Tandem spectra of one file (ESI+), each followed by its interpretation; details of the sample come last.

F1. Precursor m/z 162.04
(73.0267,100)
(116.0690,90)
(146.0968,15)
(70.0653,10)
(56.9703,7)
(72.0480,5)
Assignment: No annotation. Retention 14.5 min.

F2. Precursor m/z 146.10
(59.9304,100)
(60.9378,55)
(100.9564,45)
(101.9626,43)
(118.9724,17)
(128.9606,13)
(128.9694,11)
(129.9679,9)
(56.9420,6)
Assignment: Likely inorganic or metal-containing ion. Retention 14.6 min.

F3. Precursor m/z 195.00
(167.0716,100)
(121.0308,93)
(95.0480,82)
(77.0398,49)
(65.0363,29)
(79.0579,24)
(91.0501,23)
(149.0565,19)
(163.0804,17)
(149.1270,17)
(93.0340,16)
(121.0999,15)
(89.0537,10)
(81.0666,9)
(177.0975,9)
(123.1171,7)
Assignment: No confident match or formula. Retention 14.6 min.

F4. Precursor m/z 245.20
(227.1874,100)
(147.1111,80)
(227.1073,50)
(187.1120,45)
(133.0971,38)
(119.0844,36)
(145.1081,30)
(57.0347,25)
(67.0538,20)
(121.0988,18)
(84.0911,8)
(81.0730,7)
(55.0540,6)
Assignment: Likely inorganic or metal-containing ion. A better scan would help confirm this. Retention 14.5 min.

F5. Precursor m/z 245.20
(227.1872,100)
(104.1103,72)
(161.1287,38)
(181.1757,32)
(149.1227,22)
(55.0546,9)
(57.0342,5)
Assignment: Likely inorganic or metal-containing ion. A better scan would help confirm this. Retention 14.6 min.

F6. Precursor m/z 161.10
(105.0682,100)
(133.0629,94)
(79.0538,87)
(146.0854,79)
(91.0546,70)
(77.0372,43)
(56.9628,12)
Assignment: Unassigned. Retention 14.6 min.

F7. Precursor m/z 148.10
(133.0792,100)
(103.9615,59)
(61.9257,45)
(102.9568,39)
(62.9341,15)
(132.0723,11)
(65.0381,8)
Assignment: Likely inorganic or metal-containing ion. A better scan would help confirm this. Retention 14.5 min.

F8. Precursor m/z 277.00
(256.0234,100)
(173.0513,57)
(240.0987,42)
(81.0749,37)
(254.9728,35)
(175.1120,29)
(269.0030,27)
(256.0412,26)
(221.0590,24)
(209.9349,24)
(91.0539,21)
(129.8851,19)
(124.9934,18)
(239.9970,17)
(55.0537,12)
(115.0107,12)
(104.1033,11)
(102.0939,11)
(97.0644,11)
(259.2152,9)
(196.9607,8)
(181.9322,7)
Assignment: No confident match or formula. Retention 14.6 min.

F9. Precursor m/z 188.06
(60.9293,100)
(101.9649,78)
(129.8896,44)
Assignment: Likely inorganic or metal-containing ion. A better scan would help confirm this. Retention 14.5 min.

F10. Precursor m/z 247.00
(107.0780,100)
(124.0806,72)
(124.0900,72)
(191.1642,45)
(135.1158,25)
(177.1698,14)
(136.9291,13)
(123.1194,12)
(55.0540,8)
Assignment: Likely inorganic or metal-containing ion. A better scan would help confirm this. Retention 14.6 min.

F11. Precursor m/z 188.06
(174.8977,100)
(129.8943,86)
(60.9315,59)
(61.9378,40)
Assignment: Likely inorganic or metal-containing ion. A better scan would help confirm this. Retention 14.6 min.

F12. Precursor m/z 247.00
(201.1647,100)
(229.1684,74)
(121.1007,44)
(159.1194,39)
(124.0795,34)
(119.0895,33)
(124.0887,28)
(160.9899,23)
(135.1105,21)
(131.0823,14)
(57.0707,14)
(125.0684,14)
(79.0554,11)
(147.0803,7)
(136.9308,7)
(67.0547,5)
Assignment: Likely inorganic or metal-containing ion. A better scan would help confirm this. Retention 14.5 min.

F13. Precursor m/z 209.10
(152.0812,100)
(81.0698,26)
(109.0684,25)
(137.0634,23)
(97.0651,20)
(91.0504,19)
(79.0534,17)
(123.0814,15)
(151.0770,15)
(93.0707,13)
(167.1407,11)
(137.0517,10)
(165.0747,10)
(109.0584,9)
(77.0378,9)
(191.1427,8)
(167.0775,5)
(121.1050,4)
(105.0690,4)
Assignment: Unassigned. Retention 14.5 min.

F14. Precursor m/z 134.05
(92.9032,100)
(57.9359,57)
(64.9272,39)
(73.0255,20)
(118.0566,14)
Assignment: Likely inorganic or metal-containing ion. Retention 14.5 min.

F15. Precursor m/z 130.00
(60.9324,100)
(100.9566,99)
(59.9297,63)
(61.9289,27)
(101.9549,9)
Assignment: Likely inorganic or metal-containing ion. A better scan would help confirm this. Retention 14.6 min.

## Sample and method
Organism: Mus musculus
Instrument: ABI Sciex 5600 TripleTOF
Preparation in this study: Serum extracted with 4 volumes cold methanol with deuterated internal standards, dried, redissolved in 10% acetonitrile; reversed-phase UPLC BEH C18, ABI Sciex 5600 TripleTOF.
This injection: treatment: untreated control; material: serum; genotype: wild type; chromatography: Reversed phase; ACQUITY UPLC BEH C18 (100 x 2.1mm,1.7um)
Title: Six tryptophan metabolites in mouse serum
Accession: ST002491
